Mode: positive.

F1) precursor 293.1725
214.0678 2
218.0202 3
231.1267 1
245.0456 1
257.1455 2
270.1873 1
274.1004 3
275.1180 1
275.1615 21 C15H24NaO3+ loss of H2O
276.1603 2
282.0326 1
290.9067 2
293.1718 100 precursor
Annotation: Tentative composition C15H26NaO4+. (p = 0.64). Retention time: 2.8 min.

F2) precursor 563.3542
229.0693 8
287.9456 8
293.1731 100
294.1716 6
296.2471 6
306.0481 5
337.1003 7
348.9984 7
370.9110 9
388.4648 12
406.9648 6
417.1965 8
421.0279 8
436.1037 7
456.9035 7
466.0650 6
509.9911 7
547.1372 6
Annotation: Tentative composition C30H52NaO8+. (p = 0.81). Retention time: 2.9 min.

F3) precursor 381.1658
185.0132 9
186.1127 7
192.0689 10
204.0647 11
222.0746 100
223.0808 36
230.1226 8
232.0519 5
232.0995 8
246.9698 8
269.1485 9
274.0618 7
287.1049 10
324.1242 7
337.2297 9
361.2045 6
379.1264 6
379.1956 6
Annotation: Tentative composition C18H25N2O7+. A better scan would help confirm this. Retention time: 3.3 min.

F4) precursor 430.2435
174.0722 6
175.0457 6
189.0447 9
215.0553 7 C9H11O6+
216.1238 100 C10H18NO4+
217.1266 30
236.0813 8
261.1446 9
264.9631 7
275.1455 7
280.0328 10
307.1758 6 C14H27O7+
311.9878 9
316.9421 6
319.1181 6
325.6656 6
389.1434 6
421.9657 5
Annotation: Tentatively COC(=O)CCC(=O)OCCN1C(C)(C)CC(OC(=O)CCC(=O)OC)CC1(C)C (C21H35NO8, [M+H]+). A better scan would help confirm this. (p = 0.63). Retention time: 3.4 min.
Chance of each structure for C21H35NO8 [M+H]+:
COC(=O)CCC(=O)OCCN1C(C)(C)CC(OC(=O)CCC(=O)OC)CC1(C)C: 0.63
none of these: 0.37

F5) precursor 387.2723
178.1218 15 C11H16NO+
205.1316 100 C10H18N2NaO+
206.1313 11
Annotation: Tentative composition C20H36N4NaO2+. A better scan would help confirm this. (p = 0.76). Retention time: 3.6 min.

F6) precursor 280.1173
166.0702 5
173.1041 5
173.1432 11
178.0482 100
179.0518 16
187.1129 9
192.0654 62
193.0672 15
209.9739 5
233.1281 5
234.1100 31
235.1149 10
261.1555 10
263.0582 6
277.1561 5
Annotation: Composition C14H18NO5+; not identified further. A better scan would help confirm this. Retention time: 3.7 min.

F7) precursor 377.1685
177.1424 8
178.0485 63
192.0620 34
217.1067 10 C10H17O5+
233.1125 8 C9H17N2O5+
234.1152 100 C16H14N2+•
235.1238 21 C16H15N2+
241.0527 7
253.0784 7
265.0152 8
283.1641 6
291.0995 14
315.0599 8
347.8452 5
Annotation: Ion C19H25N2O6+, likely [M+H]+ of C19H24N2O6; structure open. (p = 0.79). Retention time: 3.7 min.
Chance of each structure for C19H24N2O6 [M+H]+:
CC(C)CC(C(=O)N1CCCC1C(=O)O)N1Cc2c(O)cc(O)cc2C1=O (in silico): 0.18
none of these: 0.82

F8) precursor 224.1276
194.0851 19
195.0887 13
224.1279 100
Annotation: Composition C12H18NO3+; not identified further. A better scan would help confirm this. Retention time: 3.8 min.

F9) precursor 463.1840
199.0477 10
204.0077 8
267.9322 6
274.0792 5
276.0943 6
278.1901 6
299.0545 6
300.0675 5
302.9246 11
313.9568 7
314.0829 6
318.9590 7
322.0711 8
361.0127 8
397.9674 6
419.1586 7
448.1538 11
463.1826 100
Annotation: Tentative composition C24H28N2NaO6+. This ion alone may not settle the call. Retention time: 3.9 min.

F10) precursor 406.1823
170.0760 4
185.0976 100
186.0993 11
187.1004 6
201.0933 7 C7H15F2O4+
229.0878 15 C11H14FO4+
230.0939 6
245.0868 5
291.8983 4
308.9303 4
348.0771 6
Annotation: Tentative composition C22H26F2NO4+. (p = 0.61). Retention time: 4.5 min.

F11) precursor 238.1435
178.1225 100 C11H16NO+ loss of C2H4O2
179.1254 13
238.1434 16 precursor
Annotation: Ion C13H20NO3+, likely [M+H]+ of C13H19NO3; structure open. A better scan would help confirm this. (p = 0.83). Retention time: 4.9 min.

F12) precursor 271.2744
183.1741 11 C12H23O+ loss of C4H12N2
189.1596 5
210.2198 5
240.2310 100 C15H30NO+ loss of CH5N
241.2372 9
251.1208 8
254.2438 13
256.2668 12
Annotation: [M+H]+ of C16H34N2O; a weak lead is N-[3-(methylamino)propyl]dodecanamide, CCCCCCCCCCCC(=O)NCCCNC or something close to it. A better scan would help confirm this. (p = 0.61). Retention time: 5.3 min.
Chance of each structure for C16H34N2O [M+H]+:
N-[3-(methylamino)propyl]dodecanamide, CCCCCCCCCCCC(=O)NCCCNC: 0.61
none of these: 0.39

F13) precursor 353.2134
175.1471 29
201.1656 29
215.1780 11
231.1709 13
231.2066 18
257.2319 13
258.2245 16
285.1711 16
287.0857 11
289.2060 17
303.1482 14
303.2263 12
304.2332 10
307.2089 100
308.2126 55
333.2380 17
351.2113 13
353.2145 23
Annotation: Tentative composition C20H33O3S+. A better scan would help confirm this. Some main peaks are unassigned, so the spectrum may be mixed. Retention time: 5.3 min.

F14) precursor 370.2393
172.0730 5
192.1527 4
213.1628 5 C16H21+
242.0323 6
242.1529 25 C16H20NO+
273.1406 5
288.1232 5
288.1601 100 C17H22NO3+ loss of C6H10
289.1703 11
301.0939 4
314.9077 6
321.2915 4
341.1707 4
355.0291 5
Annotation: Tentative composition C23H32NO3+. A better scan would help confirm this. (p = 0.79). Retention time: 5.6 min.

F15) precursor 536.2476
187.1518 7
214.1579 18 C15H20N+
221.1131 7
232.1681 15
236.1370 5
270.8055 5
292.1893 6
296.1593 15
335.1700 5 C15H27O8+
348.8795 5
356.1906 13 C14H30NO9+
357.1892 6
416.2017 44
417.2115 14 C20H33O9+
476.2236 100 C23H35NNaO8+ loss of C2H4O2
477.2369 18 C25H35NO8+•
526.6747 6
536.2457 42 precursor
Annotation: Tentative composition C25H39NNaO10+. A better scan would help confirm this. (p = 0.75). Retention time: 5.7 min.

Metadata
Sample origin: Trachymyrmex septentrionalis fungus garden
MS platform: maXis
Extract: dichloromethane/methanol
Method: C18 reversed phase, ESI, maXis Q-TOF
Material: fungus garden
Project: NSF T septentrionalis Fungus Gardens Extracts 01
